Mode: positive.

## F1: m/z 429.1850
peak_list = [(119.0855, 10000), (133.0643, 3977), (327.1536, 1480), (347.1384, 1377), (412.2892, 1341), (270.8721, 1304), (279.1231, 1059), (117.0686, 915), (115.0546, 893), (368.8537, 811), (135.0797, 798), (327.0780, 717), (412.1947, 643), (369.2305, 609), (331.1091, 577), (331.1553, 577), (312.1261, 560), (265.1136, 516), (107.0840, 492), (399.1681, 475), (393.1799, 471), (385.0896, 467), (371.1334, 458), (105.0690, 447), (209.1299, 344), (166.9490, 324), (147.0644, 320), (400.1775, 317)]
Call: Low-mass fragments fit 119.0855 C9H11+, 115.0546 C9H7+. Formula: undetermined. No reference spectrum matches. It comes off at 33 s.

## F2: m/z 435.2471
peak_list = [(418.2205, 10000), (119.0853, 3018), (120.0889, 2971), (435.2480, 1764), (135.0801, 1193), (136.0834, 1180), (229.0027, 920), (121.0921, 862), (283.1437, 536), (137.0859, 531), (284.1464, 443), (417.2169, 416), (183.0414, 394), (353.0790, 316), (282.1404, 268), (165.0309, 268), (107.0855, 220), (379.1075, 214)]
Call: Mass differences fit NH3 to 418.2205. Low-mass fragments fit 119.0853 C9H11+. Formula: undetermined. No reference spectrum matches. It comes off at 41 s.

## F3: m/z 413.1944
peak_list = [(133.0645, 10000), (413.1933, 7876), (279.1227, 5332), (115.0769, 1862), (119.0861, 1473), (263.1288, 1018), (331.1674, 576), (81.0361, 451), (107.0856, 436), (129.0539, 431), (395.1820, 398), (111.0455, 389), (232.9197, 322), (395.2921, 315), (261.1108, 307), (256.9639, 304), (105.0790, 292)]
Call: C24H29O6+; most likely C24H28O6 as [M+H]+. No structure assigned. It comes off at 53 s.

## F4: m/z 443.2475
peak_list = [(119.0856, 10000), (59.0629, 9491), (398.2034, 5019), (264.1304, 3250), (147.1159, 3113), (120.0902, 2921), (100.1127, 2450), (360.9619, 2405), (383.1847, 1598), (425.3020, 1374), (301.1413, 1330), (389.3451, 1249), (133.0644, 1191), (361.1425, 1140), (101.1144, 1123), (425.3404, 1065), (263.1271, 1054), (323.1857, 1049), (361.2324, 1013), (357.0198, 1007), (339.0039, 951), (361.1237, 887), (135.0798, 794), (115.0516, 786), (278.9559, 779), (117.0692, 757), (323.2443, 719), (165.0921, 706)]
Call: Low-mass fragments fit 147.1159 C11H15+, 119.0856 C9H11+, 117.0692 C9H9+, 100.1127 C6H14N+. Formula: undetermined. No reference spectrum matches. It comes off at 59 s.

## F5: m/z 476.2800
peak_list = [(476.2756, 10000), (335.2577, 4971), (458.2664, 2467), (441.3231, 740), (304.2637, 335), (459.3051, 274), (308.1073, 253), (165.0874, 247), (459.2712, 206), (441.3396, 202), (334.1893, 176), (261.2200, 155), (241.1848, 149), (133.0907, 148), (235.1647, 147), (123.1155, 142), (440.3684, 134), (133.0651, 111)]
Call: Likely the lipid LPE 18:3 (C23H42NO7P, [M+H]+). It comes off at 67 s.

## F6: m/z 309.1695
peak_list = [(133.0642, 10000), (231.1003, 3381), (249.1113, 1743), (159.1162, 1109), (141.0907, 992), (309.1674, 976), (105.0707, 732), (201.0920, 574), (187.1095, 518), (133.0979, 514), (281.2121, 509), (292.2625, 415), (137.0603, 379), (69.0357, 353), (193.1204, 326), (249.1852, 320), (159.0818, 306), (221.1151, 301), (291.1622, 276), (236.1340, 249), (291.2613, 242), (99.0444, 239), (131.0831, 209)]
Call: C17H25O5+; most likely C17H24O5 as [M+H]+. No structure assigned. It comes off at 76 s.

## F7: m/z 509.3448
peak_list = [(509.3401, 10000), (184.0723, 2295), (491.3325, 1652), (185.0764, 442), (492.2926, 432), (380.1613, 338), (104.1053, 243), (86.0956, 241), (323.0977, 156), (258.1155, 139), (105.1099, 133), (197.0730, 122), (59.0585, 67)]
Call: Mass differences fit H2O to 491.3325. Low-mass fragments fit 86.0956 C5H12N+. Formula: undetermined. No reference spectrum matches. It comes off at 97 s.

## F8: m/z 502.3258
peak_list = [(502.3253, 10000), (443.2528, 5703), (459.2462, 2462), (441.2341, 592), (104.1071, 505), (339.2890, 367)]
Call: Mass differences fit C3H9N to 443.2528. Likely the lipid LPC O-16:1 (C24H50NO6P, [M+Na]+). It comes off at 115 s.

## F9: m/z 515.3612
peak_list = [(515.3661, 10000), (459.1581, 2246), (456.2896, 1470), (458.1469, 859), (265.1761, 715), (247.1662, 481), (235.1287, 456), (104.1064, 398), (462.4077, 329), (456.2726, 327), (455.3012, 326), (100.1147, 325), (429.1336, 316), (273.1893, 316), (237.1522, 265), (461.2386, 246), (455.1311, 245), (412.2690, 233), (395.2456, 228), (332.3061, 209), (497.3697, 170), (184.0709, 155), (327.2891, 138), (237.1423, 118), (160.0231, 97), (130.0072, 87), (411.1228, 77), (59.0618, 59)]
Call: Mass differences fit C3H9N to 456.2896. Low-mass fragments fit 104.1064 C5H14NO+. Commonly read as 104.1064 (choline), though other structures fit. Formula: undetermined. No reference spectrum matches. It comes off at 120 s.

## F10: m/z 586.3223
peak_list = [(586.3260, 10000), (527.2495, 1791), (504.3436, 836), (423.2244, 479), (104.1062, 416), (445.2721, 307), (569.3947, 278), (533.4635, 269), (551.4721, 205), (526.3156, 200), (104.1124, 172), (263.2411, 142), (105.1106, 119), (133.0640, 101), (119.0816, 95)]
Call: Mass differences fit C3H9N to 527.2495. Low-mass fragments fit 104.1062 C5H14NO+. Commonly read as 104.1062 (choline), though other structures fit. Formula: undetermined. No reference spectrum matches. It comes off at 120 s.

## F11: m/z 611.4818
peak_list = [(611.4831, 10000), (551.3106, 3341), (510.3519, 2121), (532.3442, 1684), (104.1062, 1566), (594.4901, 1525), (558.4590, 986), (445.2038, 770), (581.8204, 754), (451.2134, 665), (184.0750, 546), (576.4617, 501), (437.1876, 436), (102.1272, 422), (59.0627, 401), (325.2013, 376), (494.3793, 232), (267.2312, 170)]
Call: Ion formula probably C31H67N2O9+. Another ion of the same compound would help confirm this. It comes off at 121 s.

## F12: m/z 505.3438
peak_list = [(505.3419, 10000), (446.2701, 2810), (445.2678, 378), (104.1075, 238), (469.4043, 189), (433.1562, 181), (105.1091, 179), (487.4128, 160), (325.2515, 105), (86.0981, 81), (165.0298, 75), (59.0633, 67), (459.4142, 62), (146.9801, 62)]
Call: Mass differences fit C3H9N to 446.2701. Low-mass fragments fit 104.1075 C5H14NO+. Formula: undetermined. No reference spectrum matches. It comes off at 123 s.

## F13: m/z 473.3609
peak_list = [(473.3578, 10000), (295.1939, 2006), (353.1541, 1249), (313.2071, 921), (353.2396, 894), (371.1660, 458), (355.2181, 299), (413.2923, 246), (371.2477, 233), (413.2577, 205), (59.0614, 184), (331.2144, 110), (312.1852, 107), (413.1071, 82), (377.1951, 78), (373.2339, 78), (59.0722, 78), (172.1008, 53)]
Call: Ion formula probably C28H50NaO4+. Another ion of the same compound would help confirm this. It comes off at 133 s.

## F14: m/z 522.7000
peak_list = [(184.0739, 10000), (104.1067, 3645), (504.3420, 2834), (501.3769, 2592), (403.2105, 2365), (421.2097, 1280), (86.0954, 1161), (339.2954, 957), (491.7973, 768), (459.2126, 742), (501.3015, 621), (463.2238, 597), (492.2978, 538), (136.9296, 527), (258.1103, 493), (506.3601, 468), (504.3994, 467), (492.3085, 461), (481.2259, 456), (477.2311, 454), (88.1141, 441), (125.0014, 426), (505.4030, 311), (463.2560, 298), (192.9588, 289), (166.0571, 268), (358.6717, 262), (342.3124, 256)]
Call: Low-mass fragments fit 104.1067 C5H14NO+, 86.0954 C5H12N+. Commonly read as 104.1067 (choline), though other structures fit. Formula: undetermined. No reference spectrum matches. It comes off at 148 s.

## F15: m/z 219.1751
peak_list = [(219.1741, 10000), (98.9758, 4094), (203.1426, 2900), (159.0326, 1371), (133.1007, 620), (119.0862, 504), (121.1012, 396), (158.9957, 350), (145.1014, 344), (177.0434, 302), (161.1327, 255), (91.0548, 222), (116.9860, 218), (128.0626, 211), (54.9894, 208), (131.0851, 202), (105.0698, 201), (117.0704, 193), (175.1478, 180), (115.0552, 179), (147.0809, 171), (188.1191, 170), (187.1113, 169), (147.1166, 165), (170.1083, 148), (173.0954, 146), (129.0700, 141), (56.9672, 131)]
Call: Ion formula C15H23O+; adduct and structure open. It comes off at 153 s.

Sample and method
Organism: Homo sapiens
Preparation in this study: Serum lipid extraction.
Sample metadata: clinical group: secondary progressive multiple sclerosis; method: LC-QTOF positive mode; material: serum
Title: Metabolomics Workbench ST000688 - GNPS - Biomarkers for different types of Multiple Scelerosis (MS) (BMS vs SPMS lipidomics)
